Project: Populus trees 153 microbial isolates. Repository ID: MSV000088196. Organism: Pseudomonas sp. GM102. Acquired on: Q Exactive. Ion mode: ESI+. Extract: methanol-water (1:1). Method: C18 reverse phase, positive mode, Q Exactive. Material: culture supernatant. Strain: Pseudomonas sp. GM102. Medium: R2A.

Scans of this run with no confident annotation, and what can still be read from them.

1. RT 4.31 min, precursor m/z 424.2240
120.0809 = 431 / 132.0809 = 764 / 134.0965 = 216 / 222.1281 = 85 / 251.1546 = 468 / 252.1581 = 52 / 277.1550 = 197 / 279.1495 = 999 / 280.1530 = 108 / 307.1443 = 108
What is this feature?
C24H30N3O4+; most likely C24H29N3O4 as [M+H]+. No structure assigned. Estimated probability 0.85.

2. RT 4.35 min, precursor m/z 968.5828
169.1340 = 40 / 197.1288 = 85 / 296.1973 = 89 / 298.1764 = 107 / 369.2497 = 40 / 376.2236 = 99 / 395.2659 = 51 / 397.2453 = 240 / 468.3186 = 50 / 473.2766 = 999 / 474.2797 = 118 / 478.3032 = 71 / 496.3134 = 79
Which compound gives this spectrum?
Tentatively CC(C)CC(NC(=O)C(Cc1ccccc1)NC(=O)C1CCCN1C(=O)C1CCCN1C(=O)C(NC(=O)C(NC(=O)C(NC(=O)C1CCCN1C(=O)C(N)C(C)O)C(C)C)C(C)C)C(C)C)C(=O)O or a related isomer (C49H77N9O11, [M+H]+). Estimated probability 0.50.
Structure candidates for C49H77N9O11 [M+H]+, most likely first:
- 0.38 CC(C)CC(NC(=O)C(Cc1ccccc1)NC(=O)C1CCCN1C(=O)C1CCCN1C(=O)C(NC(=O)C(NC(=O)C(NC(=O)C1CCCN1C(=O)C(N)C(C)O)C(C)C)C(C)C)C(C)C)C(=O)O
- 0.62 not listed

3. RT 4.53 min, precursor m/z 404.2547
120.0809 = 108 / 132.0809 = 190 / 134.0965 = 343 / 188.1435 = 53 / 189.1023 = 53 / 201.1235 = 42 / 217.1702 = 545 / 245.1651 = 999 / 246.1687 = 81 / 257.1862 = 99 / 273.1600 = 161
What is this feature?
C22H34N3O4+; most likely C22H33N3O4 as [M+H]+. No structure assigned. Class: Carboxylic acids and derivatives. Estimated probability 0.88.

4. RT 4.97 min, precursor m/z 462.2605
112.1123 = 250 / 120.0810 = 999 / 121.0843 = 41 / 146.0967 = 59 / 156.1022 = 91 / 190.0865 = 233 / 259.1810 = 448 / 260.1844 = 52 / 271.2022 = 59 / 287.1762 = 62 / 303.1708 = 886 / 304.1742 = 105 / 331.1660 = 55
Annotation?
Losses from the precursor: C8H13NO5 to 259.1810. C24H36N3O6+; most likely C24H35N3O6 as [M+H]+. No structure assigned. Class: Carboxylic acids and derivatives. Estimated probability 0.87.

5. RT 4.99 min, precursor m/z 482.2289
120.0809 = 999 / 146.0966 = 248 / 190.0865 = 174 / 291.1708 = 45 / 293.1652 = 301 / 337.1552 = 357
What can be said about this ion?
C26H32N3O6+; most likely C26H31N3O6 as [M+H]+. No structure assigned. Estimated probability 0.87.

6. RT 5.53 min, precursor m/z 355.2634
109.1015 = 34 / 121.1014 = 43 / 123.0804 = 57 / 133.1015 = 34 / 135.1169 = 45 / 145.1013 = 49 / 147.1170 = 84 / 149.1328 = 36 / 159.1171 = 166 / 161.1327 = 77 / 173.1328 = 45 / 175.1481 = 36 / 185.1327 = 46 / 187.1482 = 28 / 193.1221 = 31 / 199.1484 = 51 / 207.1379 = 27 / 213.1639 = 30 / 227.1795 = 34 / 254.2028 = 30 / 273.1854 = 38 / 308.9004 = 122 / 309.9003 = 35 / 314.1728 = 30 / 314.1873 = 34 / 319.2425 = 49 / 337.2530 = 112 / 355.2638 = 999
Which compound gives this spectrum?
Losses from the precursor: H2O to 337.2530, 2 H2O to 319.2425. C24H35O2+; most likely C24H38O4 as [M+H-2H2O]+. No structure assigned. Class: Steroids and steroid derivatives. Estimated probability 0.78.

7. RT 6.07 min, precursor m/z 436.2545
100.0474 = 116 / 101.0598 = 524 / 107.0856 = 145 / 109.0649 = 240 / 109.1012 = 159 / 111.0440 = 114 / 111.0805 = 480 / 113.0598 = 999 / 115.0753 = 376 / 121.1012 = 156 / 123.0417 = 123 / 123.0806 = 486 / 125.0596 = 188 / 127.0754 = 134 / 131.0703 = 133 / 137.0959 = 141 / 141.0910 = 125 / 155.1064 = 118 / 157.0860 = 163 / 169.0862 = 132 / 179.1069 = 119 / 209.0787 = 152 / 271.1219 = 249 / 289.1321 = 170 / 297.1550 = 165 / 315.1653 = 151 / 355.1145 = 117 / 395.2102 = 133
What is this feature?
C20H38NO9+; most likely C20H34O9 as [M+NH4]+. No structure assigned. Estimated probability 0.88.

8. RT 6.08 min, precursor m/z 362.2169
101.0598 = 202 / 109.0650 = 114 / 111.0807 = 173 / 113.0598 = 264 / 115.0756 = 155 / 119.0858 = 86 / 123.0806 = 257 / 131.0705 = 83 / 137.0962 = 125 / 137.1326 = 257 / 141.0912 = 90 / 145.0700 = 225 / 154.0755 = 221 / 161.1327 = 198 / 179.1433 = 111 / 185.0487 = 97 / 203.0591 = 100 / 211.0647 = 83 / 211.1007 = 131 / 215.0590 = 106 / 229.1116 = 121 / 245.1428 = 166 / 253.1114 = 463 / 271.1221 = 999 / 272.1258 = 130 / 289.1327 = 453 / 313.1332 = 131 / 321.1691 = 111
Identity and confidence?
Ion formula probably C17H32NO7+. A better scan would help confirm this. Much of the strong signal is not assigned to this ion.

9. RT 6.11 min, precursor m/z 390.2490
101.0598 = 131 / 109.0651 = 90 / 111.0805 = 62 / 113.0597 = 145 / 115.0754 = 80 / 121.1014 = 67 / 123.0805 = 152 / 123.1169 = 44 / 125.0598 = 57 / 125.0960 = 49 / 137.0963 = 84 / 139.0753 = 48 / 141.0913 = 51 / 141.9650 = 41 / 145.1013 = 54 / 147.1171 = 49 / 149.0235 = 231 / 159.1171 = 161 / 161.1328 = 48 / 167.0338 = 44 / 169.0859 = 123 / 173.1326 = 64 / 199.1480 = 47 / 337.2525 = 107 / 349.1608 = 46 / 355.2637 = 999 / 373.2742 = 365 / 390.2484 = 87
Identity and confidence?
Ion formula probably C19H36NO7+. A better scan would help confirm this. Much of the strong signal is not assigned to this ion.

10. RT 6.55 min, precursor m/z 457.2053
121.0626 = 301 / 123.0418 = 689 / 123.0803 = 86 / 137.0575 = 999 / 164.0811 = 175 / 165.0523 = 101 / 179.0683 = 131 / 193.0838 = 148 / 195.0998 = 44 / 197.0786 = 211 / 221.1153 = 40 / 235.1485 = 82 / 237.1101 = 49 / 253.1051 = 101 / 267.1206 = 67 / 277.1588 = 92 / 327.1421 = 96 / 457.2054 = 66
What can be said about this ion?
C20H34NaO10+; most likely C20H34O10 as [M+Na]+. No structure assigned. Estimated probability 0.83.

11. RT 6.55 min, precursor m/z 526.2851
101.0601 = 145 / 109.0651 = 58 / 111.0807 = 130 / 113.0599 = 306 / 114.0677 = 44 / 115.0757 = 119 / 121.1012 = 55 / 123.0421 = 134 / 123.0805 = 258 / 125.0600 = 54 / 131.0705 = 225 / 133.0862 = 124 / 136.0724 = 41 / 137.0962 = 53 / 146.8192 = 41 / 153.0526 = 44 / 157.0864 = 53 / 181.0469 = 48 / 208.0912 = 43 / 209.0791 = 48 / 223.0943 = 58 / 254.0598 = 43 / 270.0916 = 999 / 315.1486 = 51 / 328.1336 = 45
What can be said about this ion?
Fragments with one fitting formula: 133.0862 C6H13O3+, 131.0705 C6H11O3+, 123.0805 C8H11O+, 115.0757 C6H11O2+, 113.0599 C6H9O2+, 111.0807 C7H11O+, 109.0651 C7H9O+, 101.0601 C5H9O2+. No confident formula. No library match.

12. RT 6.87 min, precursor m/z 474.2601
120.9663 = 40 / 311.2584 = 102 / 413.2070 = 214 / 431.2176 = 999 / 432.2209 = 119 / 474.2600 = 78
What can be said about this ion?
A weak lead: LPE 16:1, C21H42NO7P, [M+Na]+. Estimated probability 0.52.

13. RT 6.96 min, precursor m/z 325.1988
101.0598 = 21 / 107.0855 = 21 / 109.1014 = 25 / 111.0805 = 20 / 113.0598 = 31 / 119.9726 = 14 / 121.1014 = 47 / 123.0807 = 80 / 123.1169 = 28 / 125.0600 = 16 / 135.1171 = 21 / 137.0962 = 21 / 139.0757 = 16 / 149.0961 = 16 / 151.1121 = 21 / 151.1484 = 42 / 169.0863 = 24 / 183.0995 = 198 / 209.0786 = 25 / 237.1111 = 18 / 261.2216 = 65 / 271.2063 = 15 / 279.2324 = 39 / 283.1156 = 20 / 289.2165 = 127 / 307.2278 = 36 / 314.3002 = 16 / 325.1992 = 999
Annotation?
C16H30NaO5+; most likely C16H30O5 as [M+Na]+. No structure assigned. Estimated probability 0.75.

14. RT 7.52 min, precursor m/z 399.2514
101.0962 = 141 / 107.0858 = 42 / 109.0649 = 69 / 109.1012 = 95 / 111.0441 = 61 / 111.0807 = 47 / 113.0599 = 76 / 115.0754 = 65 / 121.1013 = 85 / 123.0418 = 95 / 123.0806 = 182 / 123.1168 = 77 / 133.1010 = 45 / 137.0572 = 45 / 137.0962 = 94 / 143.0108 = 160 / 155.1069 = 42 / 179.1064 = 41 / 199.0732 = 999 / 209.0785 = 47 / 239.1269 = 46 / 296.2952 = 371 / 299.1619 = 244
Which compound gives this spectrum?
[M+H]+ of C18H39O7P, probably Tri(butoxyethyl)phosphate, CCCCOCCOP(=O)(OCCOCCCC)OCCOCCCC. Class: Organic phosphoric acids and derivatives. Estimated probability 0.89.
Structure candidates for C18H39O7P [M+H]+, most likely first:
- 0.89 Tri(butoxyethyl)phosphate, CCCCOCCOP(=O)(OCCOCCCC)OCCOCCCC
- 0.11 not listed

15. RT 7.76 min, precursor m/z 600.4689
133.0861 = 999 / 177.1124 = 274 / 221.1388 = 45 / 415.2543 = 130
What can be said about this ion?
[M+NH4]+ of C30H62O10; probably Polidocanol, CCCCCCCCCCCCOCCOCCOCCOCCOCCOCCOCCOCCOCCO or a near isomer. Estimated probability 0.76.
Structure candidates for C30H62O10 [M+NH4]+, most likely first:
- 0.76 Polidocanol, CCCCCCCCCCCCOCCOCCOCCOCCOCCOCCOCCOCCOCCO
- 0.24 not listed

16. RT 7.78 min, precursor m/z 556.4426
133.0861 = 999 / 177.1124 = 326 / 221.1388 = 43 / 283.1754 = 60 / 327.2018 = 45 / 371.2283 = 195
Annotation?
Tentatively Octaethylene glycol monododecyl ether, CCCCCCCCCCCCOCCOCCOCCOCCOCCOCCOCCOCCO or a related isomer (C28H58O9, [M+NH4]+). Estimated probability 0.68.
Structure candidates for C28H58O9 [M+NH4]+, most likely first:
- 0.68 Octaethylene glycol monododecyl ether, CCCCCCCCCCCCOCCOCCOCCOCCOCCOCCOCCOCCO
- 0.32 not listed

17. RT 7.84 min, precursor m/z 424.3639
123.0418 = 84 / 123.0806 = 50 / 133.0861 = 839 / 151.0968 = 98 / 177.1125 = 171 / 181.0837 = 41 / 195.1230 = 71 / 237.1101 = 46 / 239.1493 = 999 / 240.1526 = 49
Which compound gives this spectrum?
[M+NH4]+ of C22H46O6; probably Laureth-5, CCCCCCCCCCCCOCCOCCOCCOCCOCCO or a near isomer. Estimated probability 0.78.
Structure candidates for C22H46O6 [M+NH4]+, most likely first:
- 0.44 Laureth-5, CCCCCCCCCCCCOCCOCCOCCOCCOCCO
- 0.17 CCCCCCCCCCC(C)OCCOCCOCCOCCOCCO
- 0.04 CCCCCCCCCC(CC)OCCOCCOCCOCCOCCO
- 0.03 CCCCCCCC(CCCC)OCCOCCOCCOCCOCCO
- 0.32 not listed

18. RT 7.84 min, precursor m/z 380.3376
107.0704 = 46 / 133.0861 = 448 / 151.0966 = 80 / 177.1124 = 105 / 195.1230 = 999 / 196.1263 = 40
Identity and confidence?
Tentatively 3,6,9,12-Tetraoxatetracosan-1-ol, CCCCCCCCCCCCOCCOCCOCCOCCO or a related isomer (C20H42O5, [M+NH4]+). Estimated probability 0.56.
Structure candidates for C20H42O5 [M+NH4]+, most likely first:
- 0.56 3,6,9,12-Tetraoxatetracosan-1-ol, CCCCCCCCCCCCOCCOCCOCCOCCO
- 0.06 2-[2-[2-[2-(5-methylundecoxy)ethoxy]ethoxy]ethoxy]ethanol, CCCCCCC(C)CCCCOCCOCCOCCOCCO
- 0.05 2-[2-[2-[2-(3-methylundecoxy)ethoxy]ethoxy]ethoxy]ethanol, CCCCCCCCC(C)CCOCCOCCOCCOCCO
- 0.04 2-[2-[2-[2-(10-methylundecoxy)ethoxy]ethoxy]ethoxy]ethanol, CC(C)CCCCCCCCCOCCOCCOCCOCCO
- 0.29 not listed

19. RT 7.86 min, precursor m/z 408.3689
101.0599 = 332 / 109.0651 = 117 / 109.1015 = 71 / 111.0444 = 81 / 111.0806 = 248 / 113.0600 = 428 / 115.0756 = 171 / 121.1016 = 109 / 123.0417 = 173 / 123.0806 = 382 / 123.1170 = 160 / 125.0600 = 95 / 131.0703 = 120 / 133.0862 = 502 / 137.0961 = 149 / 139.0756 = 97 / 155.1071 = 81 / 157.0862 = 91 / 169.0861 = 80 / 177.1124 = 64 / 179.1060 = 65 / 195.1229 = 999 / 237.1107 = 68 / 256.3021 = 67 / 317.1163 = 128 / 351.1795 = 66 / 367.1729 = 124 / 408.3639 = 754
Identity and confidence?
Fragments with one fitting formula: 137.0961 C9H13O+, 133.0862 C6H13O3+, 123.1170 C9H15+, 123.0806 C8H11O+, 115.0756 C6H11O2+, 113.0600 C6H9O2+, 111.0806 C7H11O+, 101.0599 C5H9O2+. No confident formula. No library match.
